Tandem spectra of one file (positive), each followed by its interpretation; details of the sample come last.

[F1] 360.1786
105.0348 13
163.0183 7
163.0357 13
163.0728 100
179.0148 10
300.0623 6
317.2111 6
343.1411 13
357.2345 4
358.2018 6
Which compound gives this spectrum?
Ion formula probably C20H26NO5+. This scan alone may not settle the call. Some main peaks are unassigned, so the spectrum may be mixed. Observed at 4.0 min.

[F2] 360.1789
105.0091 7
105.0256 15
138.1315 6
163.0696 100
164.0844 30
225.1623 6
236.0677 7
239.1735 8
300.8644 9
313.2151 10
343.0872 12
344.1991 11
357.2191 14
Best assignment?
Ion formula probably C20H26NO5+. This scan alone may not settle the call. Some main peaks are unassigned, so the spectrum may be mixed. Observed at 3.4 min.

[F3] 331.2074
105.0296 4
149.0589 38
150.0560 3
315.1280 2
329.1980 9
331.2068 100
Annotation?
Composition C15H32NaO6+; not identified further. This ion alone may not settle the call. Observed at 3.3 min.

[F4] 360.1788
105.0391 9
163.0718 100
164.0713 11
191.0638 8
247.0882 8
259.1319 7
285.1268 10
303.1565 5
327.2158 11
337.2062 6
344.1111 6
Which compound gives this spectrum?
Composition C20H26NO5+; not identified further. This scan alone may not settle the call. Some main peaks are unassigned, so the spectrum may be mixed. Observed at 3.4 min.

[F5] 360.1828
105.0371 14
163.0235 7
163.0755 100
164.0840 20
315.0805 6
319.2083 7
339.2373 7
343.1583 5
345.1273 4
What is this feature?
Tentatively Di(propylene glycol) dibenzoate, CC(COCC(C)OC(=O)c1ccccc1)OC(=O)c1ccccc1 or a related isomer (C20H22O5, [M+NH4]+). This scan alone may not settle the call. (p = 0.59). Observed at 3.9 min.
Chance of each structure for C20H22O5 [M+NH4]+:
- Di(propylene glycol) dibenzoate, CC(COCC(C)OC(=O)c1ccccc1)OC(=O)c1ccccc1 (0.26)
- 2-(2-benzoyloxypropoxy)propyl benzoate, CC(COC(=O)c1ccccc1)OCC(C)OC(=O)c1ccccc1 (0.09)
- 2-(1-benzoyloxypropan-2-yloxy)propyl benzoate, CC(COC(=O)c1ccccc1)OC(C)COC(=O)c1ccccc1 (0.08)
- 3-(3-benzoyloxypropoxy)propyl benzoate, O=C(OCCCOCCCOC(=O)c1ccccc1)c1ccccc1 (0.06)
- something else (0.51)
Peaks:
- 163.0755: C10H11O2+

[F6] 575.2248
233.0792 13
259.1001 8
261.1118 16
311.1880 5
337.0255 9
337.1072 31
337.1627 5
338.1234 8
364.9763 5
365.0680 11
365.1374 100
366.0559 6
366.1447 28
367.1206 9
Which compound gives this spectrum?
Ion C31H36NaO9+, likely [M+Na]+ of C31H36O9; structure open. This scan alone may not settle the call. (p = 0.73). Observed at 3.3 min.
Peaks:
- 259.1001: C8H19O9+
- 311.1880: C17H27O5+
- 365.0680: C20H13O7+
- 367.1206: C21H19O6+

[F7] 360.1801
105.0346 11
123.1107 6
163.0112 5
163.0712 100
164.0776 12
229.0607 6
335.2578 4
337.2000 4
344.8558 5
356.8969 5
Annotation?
Ion formula probably C20H26NO5+. This scan alone may not settle the call. Some main peaks are unassigned, so the spectrum may be mixed. Observed at 3.4 min.

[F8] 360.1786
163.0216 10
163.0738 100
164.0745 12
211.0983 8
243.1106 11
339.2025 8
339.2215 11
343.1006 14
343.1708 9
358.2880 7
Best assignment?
[M+NH4]+ of C20H22O5; best candidate, uncertain: Di(propylene glycol) dibenzoate, CC(COCC(C)OC(=O)c1ccccc1)OC(=O)c1ccccc1. Likely class: Benzene and substituted derivatives. This scan alone may not settle the call. (p = 0.56). Observed at 4.2 min.
Chance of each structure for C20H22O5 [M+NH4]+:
- Di(propylene glycol) dibenzoate, CC(COCC(C)OC(=O)c1ccccc1)OC(=O)c1ccccc1 (0.56)
- 2-(2-benzoyloxypropoxy)propyl benzoate, CC(COC(=O)c1ccccc1)OCC(C)OC(=O)c1ccccc1 (0.10)
- 2-(1-benzoyloxypropan-2-yloxy)propyl benzoate, CC(COC(=O)c1ccccc1)OC(C)COC(=O)c1ccccc1 (0.05)
- 3-(3-benzoyloxypropoxy)propyl benzoate, O=C(OCCCOCCCOC(=O)c1ccccc1)c1ccccc1 (0.04)
- something else (0.25)
Peaks:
- 163.0738: C10H11O2+
- 211.0983: C11H15O4+

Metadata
Acquired on: maXis
Study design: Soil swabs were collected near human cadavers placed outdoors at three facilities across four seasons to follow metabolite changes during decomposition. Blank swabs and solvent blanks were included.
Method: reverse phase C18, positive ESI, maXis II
Run type: blank
Title: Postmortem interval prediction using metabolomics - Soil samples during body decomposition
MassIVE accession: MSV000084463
